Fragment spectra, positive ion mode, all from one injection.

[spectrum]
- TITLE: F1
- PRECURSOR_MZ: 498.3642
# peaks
267.1593,100 "C15H23O4+"
249.1487,22 "C15H21O3+"
231.1382,6 "C15H19O2+"
209.1173,33 "C12H17O3+"
199.1693,78 "C12H23O2+"
183.1018,10 "C10H15O3+"
167.1068,12
121.1013,6
99.0441,8 "C5H7O2+"
85.0649,6 "C5H9O+"
Call: Tentative composition C24H52NO9+. The call may need more than this one scan. Estimated probability 0.61. Retention time: 10.2 min.

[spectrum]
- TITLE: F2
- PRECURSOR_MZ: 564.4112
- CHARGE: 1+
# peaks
393.3216,59 "C21H45O6+"
243.2320,33 "C15H31O2+"
167.1069,62
133.0860,32
109.0650,32 "C7H9O+"
107.0857,30 "C8H11+"
95.0492,38 "C6H7O+"
89.0599,100 "C4H9O2+"
85.1014,71 "C6H13+"
85.0650,82 "C5H9O+"
Call: Tentative composition C29H58NO9+. Estimated probability 0.54. Retention time: 11.1 min.

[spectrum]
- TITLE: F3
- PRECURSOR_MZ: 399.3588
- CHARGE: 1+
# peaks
296.2952,100 "C19H38NO+"
149.0964,7
123.0805,7
111.0806,8 "C7H11O+"
109.0649,10 "C7H9O+"
107.0856,9 "C8H11+"
99.0442,8 "C5H7O2+"
95.0856,9 "C7H11+"
93.0700,9 "C7H9+"
85.0650,10 "C5H9O+"
Call: Likely formula C23H46N2O3 ([M+H]+, ion C23H47N2O3+). Estimated probability 0.88. Retention time: 10.2 min.
Structure candidates for C23H46N2O3 [M+H]+, most likely first: pendecamaine, CCCCCCCCCCCCCCCC(=O)NCCC[N+](C)(C)CC(=O)[O-] 0.50; other 0.50

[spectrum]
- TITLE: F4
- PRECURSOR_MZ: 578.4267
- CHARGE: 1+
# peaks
393.3217,74 "C21H45O6+"
183.1019,25 "C10H15O3+"
169.0863,67 "C9H13O3+"
151.0756,100 "C9H11O2+"
125.0599,44
123.0806,28
95.0856,23 "C7H11+"
89.0599,59 "C4H9O2+"
85.1013,39 "C6H13+"
85.0650,23 "C5H9O+"
Call: Tentative composition C28H61NNaO9+. Another ion of the same compound would help confirm this. Estimated probability 0.56. Retention time: 11.1 min.

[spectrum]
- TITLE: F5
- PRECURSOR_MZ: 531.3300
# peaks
183.1019,17 "C10H15O3+"
167.1069,13
165.0911,11
145.1224,43 "C8H17O2+"
123.0805,13
111.0805,11 "C7H11O+"
109.0649,15 "C7H9O+"
107.0856,12 "C8H11+"
89.0598,100
85.0650,21 "C5H9O+"
Call: Tentative composition C29H48NaO7+. Estimated probability 0.75. Retention time: 10.5 min.

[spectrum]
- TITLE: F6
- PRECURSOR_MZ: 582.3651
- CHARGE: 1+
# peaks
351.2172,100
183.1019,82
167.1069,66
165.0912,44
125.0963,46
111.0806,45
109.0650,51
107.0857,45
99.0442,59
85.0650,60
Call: By mass alone: 111.0806 C7H11O+, 109.0650 C7H9O+, 107.0857 C8H11+, 99.0442 C5H7O2+, 85.0650 C5H9O+. Formula candidates: C31H52NO9+ 0.45. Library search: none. Retention time: 10.4 min.

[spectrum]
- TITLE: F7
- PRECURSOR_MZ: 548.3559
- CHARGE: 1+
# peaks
183.1018,100 "C10H15O3+"
167.1068,55
165.0912,60
145.1224,53 "C8H17O2+"
123.0805,46
109.0650,51 "C7H9O+"
107.0856,46 "C8H11+"
99.0441,51 "C5H7O2+"
89.0598,84
85.0650,74 "C5H9O+"
Call: Tentative composition C29H51NNaO7+. Another ion of the same compound would help confirm this. Estimated probability 0.73. Retention time: 10.5 min.

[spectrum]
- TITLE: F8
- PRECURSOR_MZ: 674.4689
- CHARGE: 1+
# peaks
199.1694,100 "C12H23O2+"
183.1019,10 "C10H15O3+"
167.1068,7
165.0912,7
133.0860,9
109.0649,7 "C7H9O+"
99.0442,7 "C5H7O2+"
95.0856,6 "C7H11+"
89.0598,14 "C4H9O2+"
85.0650,8 "C5H9O+"
Call: Tentative composition C32H68NO13+. Estimated probability 0.57. Retention time: 10.1 min.
Structure candidates for C32H64O13 [M+NH4]+, most likely first: CCCCCCCCCC(=O)OCCOCCOCCOCCOCCOCCOCCOCCOCCOCCOCCO 0.20; other 0.80

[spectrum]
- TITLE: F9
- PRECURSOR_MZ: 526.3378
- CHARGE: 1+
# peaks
295.1908,30 "C17H27O4+"
277.1800,15 "C17H25O3+"
199.1693,100 "C12H23O2+"
183.1020,14 "C10H15O3+"
167.1068,25
151.1119,11
125.0962,13
99.0441,12 "C5H7O2+"
95.0856,11 "C7H11+"
85.0649,14 "C5H9O+"
Call: Likely formula C28H44O8 ([M+NH4]+, ion C28H48NO8+). Estimated probability 0.85. Retention time: 10.5 min.

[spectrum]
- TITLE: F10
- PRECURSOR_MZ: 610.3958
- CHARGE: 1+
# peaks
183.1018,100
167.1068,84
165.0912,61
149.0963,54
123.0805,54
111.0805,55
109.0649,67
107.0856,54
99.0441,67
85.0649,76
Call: Formula candidates: C33H56NO9+ 0.80. The first would be C33H52O9 as [M+NH4]+. Assuming C33H56NO9+: main product ions: 183.1018 C10H15O3+, 111.0805 C7H11O+, 109.0649 C7H9O+, 107.0856 C8H11+, 99.0441 C5H7O2+, 85.0649 C5H9O+. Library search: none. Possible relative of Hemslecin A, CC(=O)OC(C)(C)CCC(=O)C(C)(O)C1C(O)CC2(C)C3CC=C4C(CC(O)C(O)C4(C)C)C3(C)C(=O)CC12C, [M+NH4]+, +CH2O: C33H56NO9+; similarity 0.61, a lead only. Retention time: 10.3 min.

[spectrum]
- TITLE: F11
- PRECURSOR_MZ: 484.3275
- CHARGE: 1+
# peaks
417.2622,66
253.1801,71 "C15H25O3+"
167.1069,70
151.1119,65
125.0962,100
111.0805,71 "C7H11O+"
107.0856,65 "C8H11+"
99.0441,66 "C5H7O2+"
89.0598,95
85.0650,81 "C5H9O+"
Call: Tentative composition C26H46NO7+. Estimated probability 0.71. Retention time: 10.5 min.

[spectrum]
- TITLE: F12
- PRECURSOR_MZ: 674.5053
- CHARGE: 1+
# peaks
273.2425,13 "C16H33O3+"
229.2165,13 "C14H29O2+"
183.1018,8 "C10H15O3+"
177.1126,12 "C8H17O4+"
133.0860,36
117.0910,8 "C6H13O2+"
89.0598,100 "C4H9O2+"
87.0442,11 "C4H7O2+"
85.1013,47 "C6H13+"
85.0650,8 "C5H9O+"
Call: Likely formula C33H68O12 ([M+NH4]+, ion C33H72NO12+). Likely class: Organooxygen compounds. Estimated probability 0.74. Retention time: 10.5 min.
Structure candidates for C33H68O12 [M+NH4]+, most likely first: CCCCCCCCCCCOCCOCCOCCOCCOCCOCCOCCOCCOCCOCCOCCO 0.38; CCCCCCCCOCCOCCOCCOCCOCCOCCOCCOCCOCCOCCOCCOC(C)C 0.06; CCCCCCOCCOCCOCCOCCOCCOCCOCCOCCOCCOCCOCCOCCCCC 0.04; CCCCCCCOCCOCCOCCOCCOCCOCCOCCOCCOCCOCCOCCOCCCC 0.04; other 0.48

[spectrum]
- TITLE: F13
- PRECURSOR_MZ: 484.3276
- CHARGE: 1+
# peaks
417.2654,100
399.2539,66 "C25H35O4+"
253.1811,68
223.1329,63 "C13H19O3+"
183.1019,82 "C10H15O3+"
167.1069,81
109.0649,68 "C7H9O+"
107.0857,71 "C8H11+"
99.0442,75 "C5H7O2+"
85.0650,75 "C5H9O+"
Call: Likely formula C26H42O7 ([M+NH4]+, ion C26H46NO7+). Estimated probability 0.92. Retention time: 10.2 min.

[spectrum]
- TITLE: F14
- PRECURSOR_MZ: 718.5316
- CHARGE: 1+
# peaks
273.2429,14 "C16H33O3+"
229.2165,15 "C14H29O2+"
183.1020,18 "C10H15O3+"
177.1124,14 "C8H17O4+"
167.1069,12
133.0860,41
89.0598,100 "C4H9O2+"
87.0442,13 "C4H7O2+"
85.1013,47 "C6H13+"
85.0650,15 "C5H9O+"
Call: Likely formula C35H72O13 ([M+NH4]+, ion C35H76NO13+). Estimated probability 0.74. Retention time: 10.5 min.
Structure candidates for C35H72O13 [M+NH4]+, most likely first: CCCCCCCCCCCOCCOCCOCCOCCOCCOCCOCCOCCOCCOCCOCCOCCO 0.10; other 0.90

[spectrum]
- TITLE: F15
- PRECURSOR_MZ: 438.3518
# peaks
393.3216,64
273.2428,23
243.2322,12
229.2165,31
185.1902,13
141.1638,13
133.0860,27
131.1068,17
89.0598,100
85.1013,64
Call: Likely formula C23H48O7 ([M+H]+, ion C23H49O7+). What was isolated is the M+1 isotope of that ion. Estimated probability 0.71. Retention time: 10.7 min.

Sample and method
Source given for the study: environmental samples
Mass spectrometer: Q Exactive
Preparation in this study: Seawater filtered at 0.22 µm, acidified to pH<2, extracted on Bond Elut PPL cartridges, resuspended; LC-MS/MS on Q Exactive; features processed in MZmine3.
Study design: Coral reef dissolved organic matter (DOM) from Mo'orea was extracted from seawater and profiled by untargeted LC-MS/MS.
This injection: material: seawater DOM (PPL extract); setting: coral reef, Mo'orea; method: Q Exactive LC-MS/MS, PPL extract
Study: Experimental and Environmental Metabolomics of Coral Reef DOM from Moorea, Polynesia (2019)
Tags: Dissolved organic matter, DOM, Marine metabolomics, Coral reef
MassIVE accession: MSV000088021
